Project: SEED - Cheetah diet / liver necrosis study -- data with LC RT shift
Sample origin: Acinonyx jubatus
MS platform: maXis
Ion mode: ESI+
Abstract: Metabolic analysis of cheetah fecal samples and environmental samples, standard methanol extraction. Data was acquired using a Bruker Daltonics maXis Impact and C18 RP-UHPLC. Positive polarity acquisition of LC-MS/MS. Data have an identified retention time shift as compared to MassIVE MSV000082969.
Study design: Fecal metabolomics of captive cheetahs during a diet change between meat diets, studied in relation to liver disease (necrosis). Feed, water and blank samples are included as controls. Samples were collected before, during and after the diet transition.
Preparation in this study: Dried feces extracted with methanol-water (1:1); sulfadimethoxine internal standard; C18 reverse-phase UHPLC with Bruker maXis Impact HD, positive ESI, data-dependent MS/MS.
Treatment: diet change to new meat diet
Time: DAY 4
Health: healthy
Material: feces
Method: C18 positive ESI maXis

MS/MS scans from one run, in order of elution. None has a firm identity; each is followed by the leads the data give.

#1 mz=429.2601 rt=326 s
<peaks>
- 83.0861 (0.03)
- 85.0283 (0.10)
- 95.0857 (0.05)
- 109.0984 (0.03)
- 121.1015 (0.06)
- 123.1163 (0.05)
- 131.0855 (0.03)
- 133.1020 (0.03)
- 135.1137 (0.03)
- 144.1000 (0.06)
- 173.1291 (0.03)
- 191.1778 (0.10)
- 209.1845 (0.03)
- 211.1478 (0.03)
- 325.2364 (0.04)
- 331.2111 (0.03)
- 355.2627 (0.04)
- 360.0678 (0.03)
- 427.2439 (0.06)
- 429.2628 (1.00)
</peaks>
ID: Likely formula C24H38O5 ([M+Na]+, ion C24H38NaO5+). A better scan would help confirm this. Confidence 0.84.
Peak assignments: 83.0861 C6H11+; 85.0283 C4H5O2+; 95.0857 C7H11+; 121.1015 C9H13+; 123.1163 C9H15+; 131.0855 C10H11+; 133.1020 C10H13+; 211.1478 C16H19+; 355.2627 C24H35O2+; 429.2628 precursor
Ranked candidates for C24H38O5 [M+Na]+: 0.05 3-alpha-7-beta-12-keto, CC(CCC(=O)O)C1CCC2C3C(O)CC4CC(O)CCC4(C)C3CC(=O)C12C; 0.04 3alpha,9alpha-Dihydroxy-11-oxo-5beta-cholan-24-oic Acid, CC(CCC(=O)O)C1CCC2C3CCC4CC(O)CCC4(C)C3(O)C(=O)CC12C; 0.03 CC(CCC(=O)O)C1CCC2C3C(O)CC4CC(O)CCC4(C)C3C(=O)CC12C; 0.88 something else

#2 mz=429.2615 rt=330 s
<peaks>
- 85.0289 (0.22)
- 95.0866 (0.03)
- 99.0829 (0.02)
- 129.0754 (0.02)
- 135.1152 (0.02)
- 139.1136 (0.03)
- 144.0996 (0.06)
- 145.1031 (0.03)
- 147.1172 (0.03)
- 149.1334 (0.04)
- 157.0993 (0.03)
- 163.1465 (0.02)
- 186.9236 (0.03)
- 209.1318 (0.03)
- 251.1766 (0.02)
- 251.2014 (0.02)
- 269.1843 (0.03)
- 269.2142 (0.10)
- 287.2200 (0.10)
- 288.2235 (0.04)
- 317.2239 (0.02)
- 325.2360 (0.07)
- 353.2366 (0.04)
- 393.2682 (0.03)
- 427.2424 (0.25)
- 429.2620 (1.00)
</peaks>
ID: Ion formula probably C24H38NaO5+. A better scan would help confirm this.

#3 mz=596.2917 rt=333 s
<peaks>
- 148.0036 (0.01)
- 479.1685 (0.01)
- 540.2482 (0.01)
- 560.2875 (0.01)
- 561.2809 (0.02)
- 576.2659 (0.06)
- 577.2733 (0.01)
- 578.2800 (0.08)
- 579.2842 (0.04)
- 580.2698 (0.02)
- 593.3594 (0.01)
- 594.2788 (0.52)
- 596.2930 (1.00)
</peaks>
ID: Losses from the precursor: H2O to 578.2800. Formula candidates: C27H50NO9S2+ 0.69. Top candidate: [M+H]+ of C27H49NO9S2. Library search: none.

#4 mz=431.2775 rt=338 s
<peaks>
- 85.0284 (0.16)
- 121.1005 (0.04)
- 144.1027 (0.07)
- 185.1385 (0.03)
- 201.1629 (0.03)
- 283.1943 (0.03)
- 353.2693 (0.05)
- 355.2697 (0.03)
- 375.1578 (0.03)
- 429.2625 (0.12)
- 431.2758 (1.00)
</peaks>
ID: Ion formula C24H40NaO5+; adduct and structure open. A better scan would help confirm this.

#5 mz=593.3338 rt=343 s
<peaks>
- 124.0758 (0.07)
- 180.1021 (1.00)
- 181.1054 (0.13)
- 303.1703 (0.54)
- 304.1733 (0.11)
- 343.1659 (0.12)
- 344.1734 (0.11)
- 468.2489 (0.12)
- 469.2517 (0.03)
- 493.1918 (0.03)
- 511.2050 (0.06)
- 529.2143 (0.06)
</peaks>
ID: Tentatively Urobilinogen, CCC1=C(C)C(Cc2[nH]c(Cc3[nH]c(CC4NC(=O)C(C)=C4CC)c(C)c3CCC(=O)O)c(CCC(=O)O)c2C)NC1=O (C33H44N4O6, [M+H]+). Likely class: Tetrapyrroles and derivatives. Confidence 0.68.
Peak assignments: 124.0758 C7H10NO+; 180.1021 C10H14NO2+; 303.1703 C17H23N2O3+; 343.1659 C19H23N2O4+; 344.1734 C19H24N2O4+•; 468.2489 C26H34N3O5+
Ranked candidates for C33H44N4O6 [M+H]+: 0.68 Urobilinogen, CCC1=C(C)C(Cc2[nH]c(Cc3[nH]c(CC4NC(=O)C(C)=C4CC)c(C)c3CCC(=O)O)c(CCC(=O)O)c2C)NC1=O; 0.06 CCC1=C(C)C(Cc2[nH]c(Cc3[nH]c(CC4NC(=O)C(CC)=C4C)c(C)c3CCC(=O)O)c(CCC(=O)O)c2C)NC1=O; 0.26 something else

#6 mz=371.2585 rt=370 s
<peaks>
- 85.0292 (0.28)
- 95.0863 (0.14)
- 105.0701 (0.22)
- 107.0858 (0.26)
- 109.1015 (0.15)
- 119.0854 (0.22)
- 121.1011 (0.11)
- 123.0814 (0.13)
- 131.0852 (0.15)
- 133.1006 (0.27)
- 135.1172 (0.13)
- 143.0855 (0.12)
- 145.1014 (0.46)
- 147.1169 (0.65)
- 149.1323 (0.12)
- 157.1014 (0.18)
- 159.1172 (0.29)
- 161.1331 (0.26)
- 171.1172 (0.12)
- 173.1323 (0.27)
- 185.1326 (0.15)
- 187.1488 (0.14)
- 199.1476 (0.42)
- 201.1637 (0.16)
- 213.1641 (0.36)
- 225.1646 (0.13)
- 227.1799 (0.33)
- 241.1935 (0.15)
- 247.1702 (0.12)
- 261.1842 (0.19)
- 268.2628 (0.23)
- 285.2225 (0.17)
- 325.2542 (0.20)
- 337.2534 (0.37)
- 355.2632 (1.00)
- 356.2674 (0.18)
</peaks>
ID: Ion formula C24H35O3+; adduct and structure open. Likely class: Steroids and steroid derivatives. Confidence 1.00.
Peak assignments: 85.0292 C4H5O2+; 95.0863 C7H11+; 105.0701 C8H9+; 107.0858 C8H11+; 109.1015 C8H13+; 119.0854 C9H11+; 121.1011 C9H13+; 123.0814 C8H11O+; 131.0852 C10H11+; 133.1006 C10H13+; 135.1172 C10H15+; 143.0855 C11H11+; 145.1014 C11H13+; 147.1169 C11H15+; 149.1323 C11H17+; 157.1014 C12H13+; 159.1172 C12H15+; 161.1331 C12H17+; 171.1172 C13H15+; 173.1323 C13H17+; 185.1326 C14H17+; 187.1488 C14H19+; 199.1476 C15H19+; 201.1637 C15H21+; 213.1641 C16H21+; 225.1646 C17H21+; 227.1799 C17H23+; 247.1702 C16H23O2+; 261.1842 C17H25O2+; 285.2225 C20H29O+

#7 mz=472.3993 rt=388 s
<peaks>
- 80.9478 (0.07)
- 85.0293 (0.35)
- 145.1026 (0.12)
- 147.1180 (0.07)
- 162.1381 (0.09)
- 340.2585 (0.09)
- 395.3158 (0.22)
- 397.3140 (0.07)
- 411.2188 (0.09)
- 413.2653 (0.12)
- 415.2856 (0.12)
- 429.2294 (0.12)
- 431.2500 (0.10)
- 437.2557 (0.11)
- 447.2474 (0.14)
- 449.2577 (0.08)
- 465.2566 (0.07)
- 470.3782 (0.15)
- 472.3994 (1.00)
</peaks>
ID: Ion formula probably C27H54NO5+.

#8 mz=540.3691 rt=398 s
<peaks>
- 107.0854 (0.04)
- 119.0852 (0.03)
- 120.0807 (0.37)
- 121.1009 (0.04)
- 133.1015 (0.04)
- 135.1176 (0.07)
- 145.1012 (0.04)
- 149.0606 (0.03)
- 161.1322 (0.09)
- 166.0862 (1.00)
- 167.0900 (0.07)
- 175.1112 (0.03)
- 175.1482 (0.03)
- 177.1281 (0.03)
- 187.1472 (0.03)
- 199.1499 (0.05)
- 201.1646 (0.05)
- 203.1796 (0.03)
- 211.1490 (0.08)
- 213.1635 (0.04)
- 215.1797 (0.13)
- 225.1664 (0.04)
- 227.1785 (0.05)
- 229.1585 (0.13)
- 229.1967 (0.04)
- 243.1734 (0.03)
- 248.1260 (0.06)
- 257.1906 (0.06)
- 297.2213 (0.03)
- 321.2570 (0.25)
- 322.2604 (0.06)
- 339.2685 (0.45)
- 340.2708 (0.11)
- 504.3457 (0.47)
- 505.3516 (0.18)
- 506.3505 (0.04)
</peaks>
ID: Likely Phe-DCA, CC(CCC(=O)NC(Cc1ccccc1)C(=O)O)C1CCC2C3CCC4CC(O)CCC4(C)C3CC(O)C12C (C33H49NO5, [M+H]+). Confidence 0.73.
Peak assignments: 107.0854 C8H11+; 120.0807 C8H10N+ phenylalanine immonium; 121.1009 C9H13+; 133.1015 C10H13+; 135.1176 C10H15+; 145.1012 C11H13+; 161.1322 C12H17+; 166.0862 C9H12NO2+ (piece *NC(Cc1ccccc1)C(=O)O); 201.1646 C15H21+; 211.1490 C16H19+; 215.1797 C16H23+; 229.1585 C16H21O+; 257.1906 C18H25O+; 321.2570 C24H33+; 339.2685 C24H35O+
Ranked candidates for C33H49NO5 [M+H]+: 0.73 Phe-DCA, CC(CCC(=O)NC(Cc1ccccc1)C(=O)O)C1CCC2C3CCC4CC(O)CCC4(C)C3CC(O)C12C; 0.04 Phenylalanine conjugated chenodeoxycholic acid, CC(CCC(=O)NC(Cc1ccccc1)C(=O)O)C1CCC2C3C(O)CC4CC(O)CCC4(C)C3CCC12C; 0.23 something else

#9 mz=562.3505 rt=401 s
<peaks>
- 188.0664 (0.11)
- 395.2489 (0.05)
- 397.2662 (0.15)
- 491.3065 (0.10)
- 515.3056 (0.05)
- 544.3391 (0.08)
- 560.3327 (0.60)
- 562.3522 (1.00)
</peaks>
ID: Ion formula C33H49NNaO5+; adduct and structure open.

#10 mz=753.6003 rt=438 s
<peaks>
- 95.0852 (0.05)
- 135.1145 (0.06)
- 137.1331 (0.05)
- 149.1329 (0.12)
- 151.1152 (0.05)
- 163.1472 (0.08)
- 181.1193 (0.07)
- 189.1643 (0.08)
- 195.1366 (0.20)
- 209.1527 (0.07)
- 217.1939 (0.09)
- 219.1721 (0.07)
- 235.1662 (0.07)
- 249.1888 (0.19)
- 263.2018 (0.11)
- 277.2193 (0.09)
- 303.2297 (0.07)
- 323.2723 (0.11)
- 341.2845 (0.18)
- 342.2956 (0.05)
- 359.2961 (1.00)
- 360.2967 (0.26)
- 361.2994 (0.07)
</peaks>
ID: Ion formula probably C48H81O6+. Another ion of the same compound would help confirm this.

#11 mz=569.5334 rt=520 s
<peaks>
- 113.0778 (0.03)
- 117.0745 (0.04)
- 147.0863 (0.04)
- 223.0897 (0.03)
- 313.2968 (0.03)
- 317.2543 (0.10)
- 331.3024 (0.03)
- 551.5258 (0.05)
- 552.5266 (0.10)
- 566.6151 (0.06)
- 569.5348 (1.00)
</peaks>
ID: Reads as inorganic or metal-containing ion. Confidence 0.80.

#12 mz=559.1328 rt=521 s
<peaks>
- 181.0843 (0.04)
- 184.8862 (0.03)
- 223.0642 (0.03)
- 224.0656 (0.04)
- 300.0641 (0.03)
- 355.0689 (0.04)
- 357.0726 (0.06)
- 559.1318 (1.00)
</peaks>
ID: Reads as siloxane background ion. A better scan would help confirm this. Confidence 0.93.

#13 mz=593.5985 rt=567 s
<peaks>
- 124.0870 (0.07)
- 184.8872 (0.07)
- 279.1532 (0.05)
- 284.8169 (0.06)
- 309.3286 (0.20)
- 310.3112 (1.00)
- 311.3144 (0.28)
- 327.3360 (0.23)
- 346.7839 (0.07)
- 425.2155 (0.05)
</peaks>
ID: Ion formula probably C38H77N2O2+. This spectrum alone may not be enough to confirm it. Confidence 0.70.
Peak assignments: 310.3112 C20H40NO+
Ranked candidates for C38H76N2O2 [M+H]+: 0.45 CCCCCCCCCCCCCCCCCC(=O)NCCNC(=O)CCCCCCCCCCCCCCCCC; 0.03 N-(2-aminoethyl)-N-octadecanoyloctadecanamide, CCCCCCCCCCCCCCCCCC(=O)N(CCN)C(=O)CCCCCCCCCCCCCCCCC; 0.52 something else

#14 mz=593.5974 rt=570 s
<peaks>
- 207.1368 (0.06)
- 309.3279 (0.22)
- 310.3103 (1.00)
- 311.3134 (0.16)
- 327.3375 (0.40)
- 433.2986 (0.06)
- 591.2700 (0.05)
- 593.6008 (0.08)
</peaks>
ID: Likely CCCCCCCCCCCCCCCCCC(=O)NCCNC(=O)CCCCCCCCCCCCCCCCC or a close isomer (C38H76N2O2, [M+H]+). Likely class: Fatty Acyls. Confidence 0.75.
Peak assignments: 309.3279 C20H41N2+; 310.3103 C20H40NO+; 327.3375 C20H43N2O+; 593.6008 precursor
Ranked candidates for C38H76N2O2 [M+H]+: 0.75 CCCCCCCCCCCCCCCCCC(=O)NCCNC(=O)CCCCCCCCCCCCCCCCC; 0.25 something else

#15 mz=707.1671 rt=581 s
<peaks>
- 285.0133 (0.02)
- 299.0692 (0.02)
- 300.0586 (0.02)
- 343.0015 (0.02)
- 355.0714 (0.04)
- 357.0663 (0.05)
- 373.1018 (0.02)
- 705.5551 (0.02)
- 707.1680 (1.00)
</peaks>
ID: Reads as siloxane background ion. A better scan would help confirm this. Confidence 0.93.

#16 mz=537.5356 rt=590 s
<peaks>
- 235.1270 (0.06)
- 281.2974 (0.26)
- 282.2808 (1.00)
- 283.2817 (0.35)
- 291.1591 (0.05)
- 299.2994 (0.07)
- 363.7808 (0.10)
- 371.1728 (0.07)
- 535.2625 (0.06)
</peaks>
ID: Ion formula C34H69N2O2+; adduct and structure open. A better scan would help confirm this.
